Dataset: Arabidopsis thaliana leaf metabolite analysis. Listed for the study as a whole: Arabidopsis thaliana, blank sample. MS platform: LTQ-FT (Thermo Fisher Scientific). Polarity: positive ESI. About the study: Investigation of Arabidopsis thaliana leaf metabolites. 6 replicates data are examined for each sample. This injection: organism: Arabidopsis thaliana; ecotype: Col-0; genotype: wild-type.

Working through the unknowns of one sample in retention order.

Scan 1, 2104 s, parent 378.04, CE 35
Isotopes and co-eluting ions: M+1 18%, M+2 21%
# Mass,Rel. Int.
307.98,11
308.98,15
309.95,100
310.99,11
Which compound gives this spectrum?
Likely inorganic or metal-containing ion. Estimated probability 0.80.

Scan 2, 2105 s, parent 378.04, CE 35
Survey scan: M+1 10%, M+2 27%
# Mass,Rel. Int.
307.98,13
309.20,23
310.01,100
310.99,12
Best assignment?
Likely inorganic or metal-containing ion. A better scan would help confirm this. Estimated probability 0.78.

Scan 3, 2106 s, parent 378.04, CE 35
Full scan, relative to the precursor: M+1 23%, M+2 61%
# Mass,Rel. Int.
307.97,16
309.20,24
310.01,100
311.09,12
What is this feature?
Likely inorganic or metal-containing ion. A better scan would help confirm this. Estimated probability 0.78.

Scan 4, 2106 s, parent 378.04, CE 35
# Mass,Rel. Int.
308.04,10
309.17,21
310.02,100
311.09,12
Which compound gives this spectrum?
Likely inorganic or metal-containing ion. A better scan would help confirm this. Estimated probability 0.78.

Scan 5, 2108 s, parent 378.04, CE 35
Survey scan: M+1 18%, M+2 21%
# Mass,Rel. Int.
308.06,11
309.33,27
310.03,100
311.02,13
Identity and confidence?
Likely inorganic or metal-containing ion. A better scan would help confirm this. Estimated probability 0.78.

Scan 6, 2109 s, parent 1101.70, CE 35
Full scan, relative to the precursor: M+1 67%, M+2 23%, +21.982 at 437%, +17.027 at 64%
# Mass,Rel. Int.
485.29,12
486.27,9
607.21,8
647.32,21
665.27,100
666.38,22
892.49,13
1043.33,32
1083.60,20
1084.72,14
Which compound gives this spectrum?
[M+H]+ of C60H92N8O11; a weak lead is Aureobasidin A, CCC(C)C1NC(=O)C2CCCN2C(=O)C(Cc2ccccc2)N(C)C(=O)C(Cc2ccccc2)NC(=O)C(C(C)C)N(C)C(=O)C(C(C)CC)OC(=O)C(C(C)(C)O)N(C)C(=O)C(CC(C)C)NC(=O)C(C(C)C)N(C)C1=O or something close to it. A better scan would help confirm this. Estimated probability 0.52.
Ranked candidates for C60H92N8O11 [M+H]+: 52% Aureobasidin A, CCC(C)C1NC(=O)C2CCCN2C(=O)C(Cc2ccccc2)N(C)C(=O)C(Cc2ccccc2)NC(=O)C(C(C)C)N(C)C(=O)C(C(C)CC)OC(=O)C(C(C)(C)O)N(C)C(=O)C(CC(C)C)NC(=O)C(C(C)C)N(C)C1=O | 4% CCC(C)C1OC(=O)C(C(C)(C)O)N(C)C(=O)C(CC(C)C)NC(=O)C(C(C)C)N(C)C(=O)C(CC(C)C)NC(=O)C2CCCN2C(=O)C(Cc2ccccc2)N(C)C(=O)C(Cc2ccccc2)NC(=O)C(C(C)C)N(C)C1=O | 44% something else

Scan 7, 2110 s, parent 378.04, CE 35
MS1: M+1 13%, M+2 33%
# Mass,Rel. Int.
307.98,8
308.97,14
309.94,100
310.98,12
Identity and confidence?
Likely inorganic or metal-containing ion. Estimated probability 0.80.

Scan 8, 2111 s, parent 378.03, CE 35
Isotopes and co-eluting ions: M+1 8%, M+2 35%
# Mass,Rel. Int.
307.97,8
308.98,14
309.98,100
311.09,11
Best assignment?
Likely inorganic or metal-containing ion. Estimated probability 0.65.

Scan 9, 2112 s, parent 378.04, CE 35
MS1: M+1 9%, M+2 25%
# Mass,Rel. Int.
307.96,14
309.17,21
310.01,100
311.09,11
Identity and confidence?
Likely inorganic or metal-containing ion. A better scan would help confirm this. Estimated probability 0.78.

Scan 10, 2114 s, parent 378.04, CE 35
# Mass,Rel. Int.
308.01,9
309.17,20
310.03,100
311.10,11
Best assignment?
Likely inorganic or metal-containing ion. A better scan would help confirm this. Estimated probability 0.78.

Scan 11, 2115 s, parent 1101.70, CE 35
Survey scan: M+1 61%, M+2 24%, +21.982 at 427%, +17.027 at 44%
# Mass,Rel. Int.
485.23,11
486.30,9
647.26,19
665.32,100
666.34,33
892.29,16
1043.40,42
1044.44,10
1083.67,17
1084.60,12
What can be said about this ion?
[M+H]+ of C60H92N8O11; a weak lead is Aureobasidin A, CCC(C)C1NC(=O)C2CCCN2C(=O)C(Cc2ccccc2)N(C)C(=O)C(Cc2ccccc2)NC(=O)C(C(C)C)N(C)C(=O)C(C(C)CC)OC(=O)C(C(C)(C)O)N(C)C(=O)C(CC(C)C)NC(=O)C(C(C)C)N(C)C1=O or something close to it. A better scan would help confirm this. Estimated probability 0.52.
Ranked candidates for C60H92N8O11 [M+H]+: 52% Aureobasidin A, CCC(C)C1NC(=O)C2CCCN2C(=O)C(Cc2ccccc2)N(C)C(=O)C(Cc2ccccc2)NC(=O)C(C(C)C)N(C)C(=O)C(C(C)CC)OC(=O)C(C(C)(C)O)N(C)C(=O)C(CC(C)C)NC(=O)C(C(C)C)N(C)C1=O | 4% CCC(C)C1OC(=O)C(C(C)(C)O)N(C)C(=O)C(CC(C)C)NC(=O)C(C(C)C)N(C)C(=O)C(CC(C)C)NC(=O)C2CCCN2C(=O)C(Cc2ccccc2)N(C)C(=O)C(Cc2ccccc2)NC(=O)C(C(C)C)N(C)C1=O | 44% something else

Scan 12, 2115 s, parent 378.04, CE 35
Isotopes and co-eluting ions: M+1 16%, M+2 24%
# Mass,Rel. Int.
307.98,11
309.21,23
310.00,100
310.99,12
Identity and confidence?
Likely inorganic or metal-containing ion. A better scan would help confirm this. Estimated probability 0.78.

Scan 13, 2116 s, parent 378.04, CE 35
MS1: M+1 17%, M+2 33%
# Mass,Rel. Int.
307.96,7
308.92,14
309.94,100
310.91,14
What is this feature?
Likely inorganic or metal-containing ion. A better scan would help confirm this. Estimated probability 0.78.

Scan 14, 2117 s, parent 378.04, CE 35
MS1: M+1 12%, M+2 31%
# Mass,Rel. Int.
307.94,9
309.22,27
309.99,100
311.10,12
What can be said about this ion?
Likely inorganic or metal-containing ion. A better scan would help confirm this. Estimated probability 0.78.

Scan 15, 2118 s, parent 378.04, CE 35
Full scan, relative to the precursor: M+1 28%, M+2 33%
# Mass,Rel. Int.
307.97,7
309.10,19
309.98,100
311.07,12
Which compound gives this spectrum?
Likely inorganic or metal-containing ion. Estimated probability 0.80.

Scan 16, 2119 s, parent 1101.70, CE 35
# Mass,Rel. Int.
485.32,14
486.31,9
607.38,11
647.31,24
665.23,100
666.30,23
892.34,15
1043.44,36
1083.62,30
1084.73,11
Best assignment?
[M+H]+ of C60H92N8O11; a weak lead is Aureobasidin A, CCC(C)C1NC(=O)C2CCCN2C(=O)C(Cc2ccccc2)N(C)C(=O)C(Cc2ccccc2)NC(=O)C(C(C)C)N(C)C(=O)C(C(C)CC)OC(=O)C(C(C)(C)O)N(C)C(=O)C(CC(C)C)NC(=O)C(C(C)C)N(C)C1=O or something close to it. Estimated probability 0.56. The spectrum may be mixed.
Ranked candidates for C60H92N8O11 [M+H]+: 56% Aureobasidin A, CCC(C)C1NC(=O)C2CCCN2C(=O)C(Cc2ccccc2)N(C)C(=O)C(Cc2ccccc2)NC(=O)C(C(C)C)N(C)C(=O)C(C(C)CC)OC(=O)C(C(C)(C)O)N(C)C(=O)C(CC(C)C)NC(=O)C(C(C)C)N(C)C1=O | 44% something else

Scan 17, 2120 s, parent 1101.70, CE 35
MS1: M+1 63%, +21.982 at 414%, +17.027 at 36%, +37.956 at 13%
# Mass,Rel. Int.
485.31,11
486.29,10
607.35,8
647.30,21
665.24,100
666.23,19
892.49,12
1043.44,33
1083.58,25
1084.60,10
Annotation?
[M+H]+ of C60H92N8O11; a weak lead is Aureobasidin A, CCC(C)C1NC(=O)C2CCCN2C(=O)C(Cc2ccccc2)N(C)C(=O)C(Cc2ccccc2)NC(=O)C(C(C)C)N(C)C(=O)C(C(C)CC)OC(=O)C(C(C)(C)O)N(C)C(=O)C(CC(C)C)NC(=O)C(C(C)C)N(C)C1=O or something close to it. A better scan would help confirm this. Estimated probability 0.52.
Ranked candidates for C60H92N8O11 [M+H]+: 52% Aureobasidin A, CCC(C)C1NC(=O)C2CCCN2C(=O)C(Cc2ccccc2)N(C)C(=O)C(Cc2ccccc2)NC(=O)C(C(C)C)N(C)C(=O)C(C(C)CC)OC(=O)C(C(C)(C)O)N(C)C(=O)C(CC(C)C)NC(=O)C(C(C)C)N(C)C1=O | 4% CCC(C)C1OC(=O)C(C(C)(C)O)N(C)C(=O)C(CC(C)C)NC(=O)C(C(C)C)N(C)C(=O)C(CC(C)C)NC(=O)C2CCCN2C(=O)C(Cc2ccccc2)N(C)C(=O)C(Cc2ccccc2)NC(=O)C(C(C)C)N(C)C1=O | 44% something else

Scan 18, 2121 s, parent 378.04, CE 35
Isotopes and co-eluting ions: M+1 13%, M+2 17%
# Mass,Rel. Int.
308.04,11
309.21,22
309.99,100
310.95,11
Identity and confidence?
Likely inorganic or metal-containing ion. Estimated probability 0.65.

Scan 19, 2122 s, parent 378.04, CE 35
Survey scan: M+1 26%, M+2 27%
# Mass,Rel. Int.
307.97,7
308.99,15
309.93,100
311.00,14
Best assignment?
Likely inorganic or metal-containing ion. Estimated probability 0.80.

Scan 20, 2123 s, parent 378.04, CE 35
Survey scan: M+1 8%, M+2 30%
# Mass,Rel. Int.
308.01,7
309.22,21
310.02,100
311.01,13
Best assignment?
Likely inorganic or metal-containing ion. A better scan would help confirm this. Estimated probability 0.78.

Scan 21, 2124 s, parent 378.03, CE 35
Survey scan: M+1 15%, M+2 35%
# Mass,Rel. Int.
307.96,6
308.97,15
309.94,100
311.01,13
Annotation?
Likely inorganic or metal-containing ion. A better scan would help confirm this. Estimated probability 0.78.

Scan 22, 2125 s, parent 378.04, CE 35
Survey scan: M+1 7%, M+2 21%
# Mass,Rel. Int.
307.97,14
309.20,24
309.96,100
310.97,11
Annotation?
Likely inorganic or metal-containing ion. Estimated probability 0.80.

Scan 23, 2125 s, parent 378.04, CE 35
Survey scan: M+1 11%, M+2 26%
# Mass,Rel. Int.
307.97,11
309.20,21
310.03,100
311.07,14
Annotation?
Likely inorganic or metal-containing ion. A better scan would help confirm this. Estimated probability 0.78.

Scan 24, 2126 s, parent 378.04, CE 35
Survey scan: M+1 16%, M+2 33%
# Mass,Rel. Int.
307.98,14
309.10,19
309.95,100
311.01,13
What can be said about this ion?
Likely inorganic or metal-containing ion. Estimated probability 0.65.

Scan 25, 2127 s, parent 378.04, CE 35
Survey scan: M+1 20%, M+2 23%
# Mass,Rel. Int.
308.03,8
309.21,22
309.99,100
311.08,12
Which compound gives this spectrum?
Likely inorganic or metal-containing ion. A better scan would help confirm this. Estimated probability 0.78.

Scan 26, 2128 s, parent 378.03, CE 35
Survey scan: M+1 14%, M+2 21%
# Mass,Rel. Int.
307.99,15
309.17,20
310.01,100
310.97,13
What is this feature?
Likely inorganic or metal-containing ion. A better scan would help confirm this. Estimated probability 0.78.

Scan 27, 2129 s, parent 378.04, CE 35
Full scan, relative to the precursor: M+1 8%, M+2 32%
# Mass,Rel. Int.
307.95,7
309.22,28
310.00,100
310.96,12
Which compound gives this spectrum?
Likely inorganic or metal-containing ion. A better scan would help confirm this. Estimated probability 0.78.

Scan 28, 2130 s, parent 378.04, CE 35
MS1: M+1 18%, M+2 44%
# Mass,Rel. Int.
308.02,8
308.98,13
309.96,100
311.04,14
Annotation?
Likely inorganic or metal-containing ion. A better scan would help confirm this. Estimated probability 0.78.

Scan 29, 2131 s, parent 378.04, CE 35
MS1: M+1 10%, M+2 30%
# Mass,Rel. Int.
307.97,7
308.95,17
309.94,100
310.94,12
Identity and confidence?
Likely inorganic or metal-containing ion. Estimated probability 0.80.

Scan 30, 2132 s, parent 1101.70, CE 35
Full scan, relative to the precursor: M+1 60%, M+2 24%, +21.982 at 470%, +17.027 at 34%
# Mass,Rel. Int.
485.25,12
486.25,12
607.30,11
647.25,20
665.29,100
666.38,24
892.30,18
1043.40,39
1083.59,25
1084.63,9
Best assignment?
[M+H]+ of C60H92N8O11; a weak lead is Aureobasidin A, CCC(C)C1NC(=O)C2CCCN2C(=O)C(Cc2ccccc2)N(C)C(=O)C(Cc2ccccc2)NC(=O)C(C(C)C)N(C)C(=O)C(C(C)CC)OC(=O)C(C(C)(C)O)N(C)C(=O)C(CC(C)C)NC(=O)C(C(C)C)N(C)C1=O or something close to it. Estimated probability 0.56.
Ranked candidates for C60H92N8O11 [M+H]+: 56% Aureobasidin A, CCC(C)C1NC(=O)C2CCCN2C(=O)C(Cc2ccccc2)N(C)C(=O)C(Cc2ccccc2)NC(=O)C(C(C)C)N(C)C(=O)C(C(C)CC)OC(=O)C(C(C)(C)O)N(C)C(=O)C(CC(C)C)NC(=O)C(C(C)C)N(C)C1=O | 44% something else

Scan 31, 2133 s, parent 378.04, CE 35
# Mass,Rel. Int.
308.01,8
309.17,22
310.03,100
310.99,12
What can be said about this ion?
Likely inorganic or metal-containing ion. A better scan would help confirm this. Estimated probability 0.78.

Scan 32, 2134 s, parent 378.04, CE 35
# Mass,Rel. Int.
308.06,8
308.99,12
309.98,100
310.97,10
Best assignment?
Likely inorganic or metal-containing ion. A better scan would help confirm this. Estimated probability 0.78.

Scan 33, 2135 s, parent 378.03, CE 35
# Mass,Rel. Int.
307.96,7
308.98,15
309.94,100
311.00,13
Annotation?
Likely inorganic or metal-containing ion. Estimated probability 0.80.

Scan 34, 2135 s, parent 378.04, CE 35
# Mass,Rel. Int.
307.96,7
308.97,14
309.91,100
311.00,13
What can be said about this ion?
Likely inorganic or metal-containing ion. Estimated probability 0.65.
